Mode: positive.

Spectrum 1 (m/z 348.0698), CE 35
112.0402 : 29
136.0619 : 999 "C5H6N5+"
214.0827 : 80 "C8H12N3O4+"
215.0858 : 120
215.1102 : 37
227.0915 : 242
343.6620 : 21
ID: Tentative composition C10H15N5O7P+. Retention 20.4 min.
Chance of each structure for C10H14N5O7P [M+H]+: 2'-Adenylic acid, Nc1ncnc2c1ncn2C1OC(CO)C(O)C1OP(=O)(O)O 0.10 | 3'-AMP, Nc1ncnc2c1ncn2C1OC(CO)C(OP(=O)(O)O)C1O 0.04 | other 0.86

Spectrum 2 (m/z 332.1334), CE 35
152.0707 : 55 "C8H10NO2+"
170.0813 : 62 "C8H12NO3+"
228.0755 : 159
314.1234 : 999 "C14H20NO7+ (loss of H2O)"
ID: Tentative composition C14H22NO8+. Retention 20.6 min.

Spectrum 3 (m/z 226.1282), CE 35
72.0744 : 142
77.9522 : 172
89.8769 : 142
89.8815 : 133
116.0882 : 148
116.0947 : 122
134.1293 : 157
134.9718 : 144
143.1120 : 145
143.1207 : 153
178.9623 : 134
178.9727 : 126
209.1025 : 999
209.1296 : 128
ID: Losses from the precursor: NH3 to 209.1025. No formula scored well. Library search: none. Retention 21.2 min.

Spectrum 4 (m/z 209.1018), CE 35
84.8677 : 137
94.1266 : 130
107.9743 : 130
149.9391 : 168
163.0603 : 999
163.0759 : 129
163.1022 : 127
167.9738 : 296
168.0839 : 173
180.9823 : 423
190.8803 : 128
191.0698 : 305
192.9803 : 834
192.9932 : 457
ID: Tentative composition C8H17O6+. Much of the strong signal is not assigned to this ion. Retention 21.9 min.

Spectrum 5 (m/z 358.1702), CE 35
209.1022 : 71 "C8H17O6+"
241.0706 : 25
259.0814 : 550 "C11H15O7+ (loss of C2H13NO3)"
295.1024 : 999 "C11H19O9+ (loss of C2H9NO)"
341.1448 : 79 "C13H25O10+ (loss of NH3)"
ID: Tentative composition C13H28NO10+. Retention 23.3 min.

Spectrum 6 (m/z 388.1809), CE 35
119.9731 : 98
145.0427 : 111
145.0495 : 186 "C6H9O4+"
163.0606 : 145 "C6H11O5+"
201.0949 : 91
209.1022 : 707 "C8H17O6+"
259.0791 : 122
278.0388 : 92
289.9106 : 110
297.3084 : 94
317.7261 : 100
318.9087 : 139
325.1132 : 999 "C12H21O10+ (loss of C2H9NO)"
325.2846 : 86
ID: Tentative composition C14H30NO11+. Retention 23.4 min.

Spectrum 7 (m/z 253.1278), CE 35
72.9822 : 60
73.9493 : 65
86.9538 : 59
93.0496 : 60
112.0600 : 62
125.0989 : 57
136.1558 : 64
143.1394 : 70
145.0494 : 236
163.0602 : 999 "C6H11O5+ (loss of C4H10O2)"
199.0968 : 140 "C10H15O4+ (loss of 3 H2O)"
199.1230 : 59
217.1072 : 289 "C10H17O5+ (loss of 2 H2O)"
242.2939 : 71
ID: Tentative composition C10H21O7+. Retention 23.5 min.
Chance of each structure for C10H20O7 [M+H]+: 2,3-Butanediol glucoside, CC(O)C(C)OC1OC(CO)C(O)C(O)C1O 0.04 | OCC(O)CCC1OC(CO)C(O)C(O)C1O 0.04 | 2-(1-ethoxyethoxy)-6-(hydroxymethyl)oxane-3,4,5-triol, CCOC(C)OC1OC(CO)C(O)C(O)C1O 0.04 | other 0.88

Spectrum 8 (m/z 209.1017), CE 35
75.0241 : 46
93.9754 : 36
102.8701 : 32
129.1505 : 28
145.0497 : 67 "C6H9O4+ (loss of C2H8O2)"
150.0396 : 27
150.0549 : 127
163.0602 : 999 "C6H11O5+ (loss of C2H6O)"
177.0545 : 119
191.0141 : 96
191.0706 : 63
192.9210 : 29
192.9807 : 47
192.9929 : 220
ID: Tentative composition C8H17O6+. Retention 23.8 min.
Chance of each structure for C8H16O6 [M+H]+: Eleutheroside C, CCOC1OC(CO)C(O)C(O)C1O 0.38 | other 0.62

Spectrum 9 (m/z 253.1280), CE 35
83.0518 : 28
87.0620 : 31
91.0532 : 31
94.9235 : 28
115.8571 : 28
128.8673 : 46
145.0497 : 260
163.0602 : 999 "C6H11O5+ (loss of C4H10O2)"
169.0860 : 110 "C9H13O3+ (loss of CH8O4)"
190.9362 : 47
199.0966 : 298 "C10H15O4+ (loss of 3 H2O)"
207.1131 : 35
217.1072 : 309 "C10H17O5+ (loss of 2 H2O)"
220.9417 : 39
ID: Ion C10H21O7+, likely [M+H]+ of C10H20O7; structure open. Retention 25.0 min.
Chance of each structure for C10H20O7 [M+H]+: OCC(O)CCC1OC(CO)C(O)C(O)C1O 0.08 | 2,3-Butanediol glucoside, CC(O)C(C)OC1OC(CO)C(O)C(O)C1O 0.05 | 2-(1-ethoxyethoxy)-6-(hydroxymethyl)oxane-3,4,5-triol, CCOC(C)OC1OC(CO)C(O)C(O)C1O 0.04 | other 0.83

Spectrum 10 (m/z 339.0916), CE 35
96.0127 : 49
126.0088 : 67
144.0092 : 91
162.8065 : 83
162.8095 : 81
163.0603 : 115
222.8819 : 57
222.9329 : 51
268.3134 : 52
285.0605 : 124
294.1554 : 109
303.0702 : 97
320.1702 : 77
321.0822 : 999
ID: Losses from the precursor: H2O to 321.0822, 3 H2O to 285.0605, C6H8O6 to 163.0603. Formula candidates: C12H19O11+ (score 0.80, explains 34%). If C12H19O11+: fragment formulas: 321.0822 C12H17O10+, 303.0702 C12H15O9+, 285.0605 C12H13O8+, 163.0603 C6H11O5+. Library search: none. Retention 25.6 min.

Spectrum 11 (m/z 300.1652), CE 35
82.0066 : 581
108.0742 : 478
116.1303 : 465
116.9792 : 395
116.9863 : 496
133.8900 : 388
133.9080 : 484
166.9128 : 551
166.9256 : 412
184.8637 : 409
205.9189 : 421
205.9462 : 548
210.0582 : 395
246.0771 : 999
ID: Tentative composition C11H26NO8+. Another ion of the same compound would help confirm this. Much of the strong signal is not assigned to this ion. Retention 26.7 min.

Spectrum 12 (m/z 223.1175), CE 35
61.9935 : 44
61.9952 : 56
64.9500 : 46
76.0445 : 45
89.0345 : 80
127.1608 : 70
145.0496 : 145 "C6H9O4+ (loss of C3H10O2)"
152.0709 : 234
155.1759 : 82
162.0023 : 53
162.0164 : 50
163.0601 : 999 "C6H11O5+ (loss of C3H8O)"
207.0326 : 706
212.9941 : 54
ID: Tentative composition C9H19O6+. Retention 26.9 min.
Chance of each structure for C9H18O6 [M+H]+: 2-(hydroxymethyl)-6-propan-2-yloxyoxane-3,4,5-triol, CC(C)OC1OC(CO)C(O)C(O)C1O 0.21 | 2-(hydroxymethyl)-6-propoxyoxane-3,4,5-triol, CCCOC1OC(CO)C(O)C(O)C1O 0.05 | other 0.74

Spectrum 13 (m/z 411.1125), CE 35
104.0587 : 47
123.0553 : 48
213.1244 : 111
220.1294 : 80
231.0501 : 519 "C9H11O7+"
249.0419 : 45
249.0609 : 326 "C9H13O8+"
280.1342 : 47
296.3461 : 71
305.6813 : 62
327.7381 : 88
375.0917 : 166 "C15H19O11+ (loss of 2 H2O)"
393.1038 : 999 "C15H21O12+ (loss of H2O)"
393.2022 : 45
ID: Tentative composition C15H23O13+. Retention 27.3 min.

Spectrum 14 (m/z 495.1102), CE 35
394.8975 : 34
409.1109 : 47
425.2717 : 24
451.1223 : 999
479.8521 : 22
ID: Losses from the precursor: CO2 to 451.1223. Formula candidates: C15H28O16P+ (score 0.52, explains 43%); C26H23O8S+ (score 0.34, explains 43%); C20H24NaO13+ (score 0.13, explains 43%). Top candidate: [M+H]+ of C15H27O16P. If C15H28O16P+: main product ions: 451.1223 C14H28O14P+, 409.1109 C12H26O13P+. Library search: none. Retention 27.4 min.

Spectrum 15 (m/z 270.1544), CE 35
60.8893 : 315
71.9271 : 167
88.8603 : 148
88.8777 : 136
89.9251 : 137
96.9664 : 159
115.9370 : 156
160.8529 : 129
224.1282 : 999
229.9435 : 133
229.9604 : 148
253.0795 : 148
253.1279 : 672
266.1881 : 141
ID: Losses from the precursor: NH3 to 253.1279. No formula scored well. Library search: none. Retention 27.8 min.

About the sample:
Listed for the study as a whole: Petroselinum crispum, blank sample
Instrument: LTQ-FT (Thermo Fisher Scientific)
Sample: organism: Petroselinum crispum; treatment: cultivation shelf grown; cultivar: Paramount
Title: LC-MS analysis of parsley
